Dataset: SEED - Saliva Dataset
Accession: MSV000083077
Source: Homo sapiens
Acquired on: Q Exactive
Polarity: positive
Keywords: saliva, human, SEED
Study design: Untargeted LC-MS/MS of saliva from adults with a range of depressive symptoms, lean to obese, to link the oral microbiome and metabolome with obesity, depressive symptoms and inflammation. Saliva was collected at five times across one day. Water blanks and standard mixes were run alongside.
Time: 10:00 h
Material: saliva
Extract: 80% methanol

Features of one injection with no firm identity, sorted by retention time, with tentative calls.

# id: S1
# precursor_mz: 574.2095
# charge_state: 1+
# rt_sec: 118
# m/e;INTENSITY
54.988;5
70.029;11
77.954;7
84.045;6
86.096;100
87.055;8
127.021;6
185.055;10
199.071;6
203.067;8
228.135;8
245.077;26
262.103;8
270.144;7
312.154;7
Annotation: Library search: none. Ranked ion formulas (unconfirmed): C20H36N3O16+ (80% of fragment height). By mass alone: 87.055 C3H7N2O+, 86.096 C5H12N+, 84.045 C4H6NO+, 70.029 C3H4NO+.

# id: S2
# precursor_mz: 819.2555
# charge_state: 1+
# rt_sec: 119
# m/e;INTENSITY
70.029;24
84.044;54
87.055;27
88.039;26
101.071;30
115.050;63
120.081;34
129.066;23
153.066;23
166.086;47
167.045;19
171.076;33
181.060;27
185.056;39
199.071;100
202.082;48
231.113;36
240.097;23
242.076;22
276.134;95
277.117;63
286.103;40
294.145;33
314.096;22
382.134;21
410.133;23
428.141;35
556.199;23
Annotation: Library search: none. No confident formula. By mass alone: 171.076 C7H11N2O3+, 153.066 C7H9N2O2+, 129.066 C5H9N2O2+, 120.081 C8H10N+, 115.050 C4H7N2O2+, 101.071 C4H9N2O+, 88.039 C3H6NO2+, 87.055 C3H7N2O+, 84.044 C4H6NO+, 70.029 C3H4NO+.

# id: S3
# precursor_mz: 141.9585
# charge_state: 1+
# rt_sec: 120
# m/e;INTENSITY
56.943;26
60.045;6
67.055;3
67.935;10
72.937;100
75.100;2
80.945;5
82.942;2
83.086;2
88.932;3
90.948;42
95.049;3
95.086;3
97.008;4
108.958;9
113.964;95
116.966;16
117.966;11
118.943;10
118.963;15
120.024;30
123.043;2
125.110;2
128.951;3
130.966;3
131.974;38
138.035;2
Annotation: Likely inorganic or metal-containing ion.

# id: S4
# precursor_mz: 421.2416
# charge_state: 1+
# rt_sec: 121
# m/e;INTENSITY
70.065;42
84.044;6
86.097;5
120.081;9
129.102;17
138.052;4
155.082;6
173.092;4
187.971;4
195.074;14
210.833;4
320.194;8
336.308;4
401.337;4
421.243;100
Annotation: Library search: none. No confident formula. By mass alone: 173.092 C7H13N2O3+, 155.082 C7H11N2O2+, 129.102 C6H13N2O+, 120.081 C8H10N+, 86.097 C5H12N+, 84.044 C4H6NO+, 70.065 C4H8N+.

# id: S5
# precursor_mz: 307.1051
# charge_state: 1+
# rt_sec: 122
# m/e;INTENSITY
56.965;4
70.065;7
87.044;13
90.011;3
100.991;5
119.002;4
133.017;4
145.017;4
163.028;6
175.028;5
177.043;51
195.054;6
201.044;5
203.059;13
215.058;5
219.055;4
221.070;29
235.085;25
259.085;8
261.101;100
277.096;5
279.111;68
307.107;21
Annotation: Likely metal adduct ion.

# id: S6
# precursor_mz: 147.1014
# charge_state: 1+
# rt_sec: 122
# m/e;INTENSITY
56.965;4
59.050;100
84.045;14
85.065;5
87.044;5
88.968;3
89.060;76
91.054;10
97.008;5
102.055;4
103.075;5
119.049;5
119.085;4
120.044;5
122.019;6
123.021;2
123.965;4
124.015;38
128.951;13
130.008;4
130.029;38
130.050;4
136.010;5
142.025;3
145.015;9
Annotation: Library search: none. No confident formula. By mass alone: 89.060 C4H9O2+, 87.044 C4H7O2+, 59.050 C3H7O+.

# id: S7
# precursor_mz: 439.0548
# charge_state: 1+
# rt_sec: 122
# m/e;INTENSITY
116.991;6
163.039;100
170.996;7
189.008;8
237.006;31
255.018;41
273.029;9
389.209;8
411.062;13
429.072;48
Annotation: Likely calcium adduct ion: CaC17H19O11+.

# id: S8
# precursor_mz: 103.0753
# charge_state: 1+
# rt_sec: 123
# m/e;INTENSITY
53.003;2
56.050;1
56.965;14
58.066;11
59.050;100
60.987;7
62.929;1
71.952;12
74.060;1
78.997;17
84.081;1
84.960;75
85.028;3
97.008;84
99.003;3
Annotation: The ion is C5H11O2+. Some main peaks are unassigned, so the spectrum may be mixed.

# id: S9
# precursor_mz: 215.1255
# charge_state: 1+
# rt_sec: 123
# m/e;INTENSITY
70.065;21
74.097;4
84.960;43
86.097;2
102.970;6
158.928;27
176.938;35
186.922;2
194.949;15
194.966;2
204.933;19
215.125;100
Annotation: Likely inorganic or metal-containing ion.

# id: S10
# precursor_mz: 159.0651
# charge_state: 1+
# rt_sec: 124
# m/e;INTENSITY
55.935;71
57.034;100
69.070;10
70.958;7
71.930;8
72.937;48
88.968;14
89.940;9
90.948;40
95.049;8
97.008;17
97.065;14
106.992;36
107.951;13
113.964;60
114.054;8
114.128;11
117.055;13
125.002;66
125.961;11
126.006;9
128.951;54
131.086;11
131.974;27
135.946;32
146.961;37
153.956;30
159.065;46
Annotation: Tentative composition C7H11O4+. This scan alone may not settle the call. Some main peaks are unassigned, so the spectrum may be mixed.

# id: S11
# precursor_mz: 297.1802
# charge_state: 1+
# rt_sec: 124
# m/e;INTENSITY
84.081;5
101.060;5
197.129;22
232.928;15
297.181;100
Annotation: Tentative composition C15H25N2O4+. This scan alone may not settle the call.
Peaks: 84.081 C5H10N+ | 101.060 C5H9O2+ | 197.129 C10H17N2O2+ | 297.181 C15H25N2O4+ (precursor)

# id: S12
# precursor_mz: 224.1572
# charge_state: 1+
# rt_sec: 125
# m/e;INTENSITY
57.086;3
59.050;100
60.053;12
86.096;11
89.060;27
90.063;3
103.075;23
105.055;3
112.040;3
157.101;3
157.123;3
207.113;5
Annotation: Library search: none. No confident formula.

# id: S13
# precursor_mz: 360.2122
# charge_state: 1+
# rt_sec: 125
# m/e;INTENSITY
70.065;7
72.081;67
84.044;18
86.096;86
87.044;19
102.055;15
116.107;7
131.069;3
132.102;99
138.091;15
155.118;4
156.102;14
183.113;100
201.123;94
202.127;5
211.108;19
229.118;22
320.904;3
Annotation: Tentatively Glu-Val-Leu, CC(C)CC(NC(=O)C(NC(=O)C(N)CCC(=O)O)C(C)C)C(=O)O or a related isomer (C16H29N3O6, [M+H]+). Class: Carboxylic acids and derivatives.
Peaks: 70.065 C4H8N+ | 72.081 C4H10N+ | 84.044 C4H6NO+ | 86.096 C5H12N+ | 87.044 C4H7O2+ | 102.055 C4H8NO2+ | 116.107 C6H14NO+ | 132.102 C6H14NO2+ | 138.091 C8H12NO+ | 155.118 C8H15N2O+ | 156.102 C8H14NO2+ | 183.113 C9H15N2O2+ | 201.123 C9H17N2O3+ | 211.108 C10H15N2O3+ | 229.118 C10H17N2O4+
Structure candidates for C16H29N3O6 [M+H]+, most likely first: Glu-Val-Leu, CC(C)CC(NC(=O)C(NC(=O)C(N)CCC(=O)O)C(C)C)C(=O)O (36%) | Glu-Val-Ile, CCC(C)C(NC(=O)C(NC(=O)C(N)CCC(=O)O)C(C)C)C(=O)O (5%) | other (59%)

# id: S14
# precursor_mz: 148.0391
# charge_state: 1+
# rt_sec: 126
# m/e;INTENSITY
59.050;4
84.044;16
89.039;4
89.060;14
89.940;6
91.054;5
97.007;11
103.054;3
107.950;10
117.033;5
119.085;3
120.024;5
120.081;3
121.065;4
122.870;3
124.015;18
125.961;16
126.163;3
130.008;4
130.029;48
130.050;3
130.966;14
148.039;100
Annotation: C8H6NO2+; most likely C8H5NO2 as [M+H]+. No structure assigned.

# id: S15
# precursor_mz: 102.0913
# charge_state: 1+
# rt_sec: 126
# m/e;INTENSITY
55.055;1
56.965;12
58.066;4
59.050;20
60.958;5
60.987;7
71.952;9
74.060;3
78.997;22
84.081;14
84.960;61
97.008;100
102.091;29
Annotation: The ion is C5H12NO+. Some main peaks are unassigned, so the spectrum may be mixed.

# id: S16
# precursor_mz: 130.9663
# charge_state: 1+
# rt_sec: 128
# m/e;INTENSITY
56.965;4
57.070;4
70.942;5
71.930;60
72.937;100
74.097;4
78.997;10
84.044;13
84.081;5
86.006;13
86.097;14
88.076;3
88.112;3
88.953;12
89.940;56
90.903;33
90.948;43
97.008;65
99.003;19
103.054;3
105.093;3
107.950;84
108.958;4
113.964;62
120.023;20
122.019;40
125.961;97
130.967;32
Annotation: Likely iron adduct ion: FeC2H5NO2+.

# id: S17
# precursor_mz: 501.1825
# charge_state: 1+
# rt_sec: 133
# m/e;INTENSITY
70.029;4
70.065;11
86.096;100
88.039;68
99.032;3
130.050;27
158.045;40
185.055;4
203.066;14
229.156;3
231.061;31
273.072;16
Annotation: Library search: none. Ranked ion formulas (unconfirmed): C20H29N4O11+ (97% of fragment height). By mass alone: 158.045 C6H8NO4+, 130.050 C5H8NO3+, 88.039 C3H6NO2+, 86.096 C5H12N+, 70.065 C4H8N+.

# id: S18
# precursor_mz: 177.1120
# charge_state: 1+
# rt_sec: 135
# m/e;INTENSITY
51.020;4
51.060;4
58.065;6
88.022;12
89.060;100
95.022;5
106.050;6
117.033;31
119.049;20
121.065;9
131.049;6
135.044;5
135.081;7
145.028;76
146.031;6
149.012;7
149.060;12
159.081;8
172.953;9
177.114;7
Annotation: The ion is C8H17O4+.

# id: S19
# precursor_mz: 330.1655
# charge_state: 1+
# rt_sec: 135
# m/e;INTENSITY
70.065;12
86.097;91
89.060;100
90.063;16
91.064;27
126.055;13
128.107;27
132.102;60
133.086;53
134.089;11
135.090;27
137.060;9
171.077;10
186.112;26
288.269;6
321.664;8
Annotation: Tentative composition C14H24N3O6+.
Peaks: 70.065 C4H8N+ | 86.097 C5H12N+ | 89.060 C4H9O2+ | 126.055 C6H8NO2+ | 128.107 C7H14NO+ | 132.102 C6H14NO2+ | 133.086 C6H13O3+ | 137.060 C8H9O2+ | 171.077 C7H11N2O3+ | 186.112 C9H16NO3+
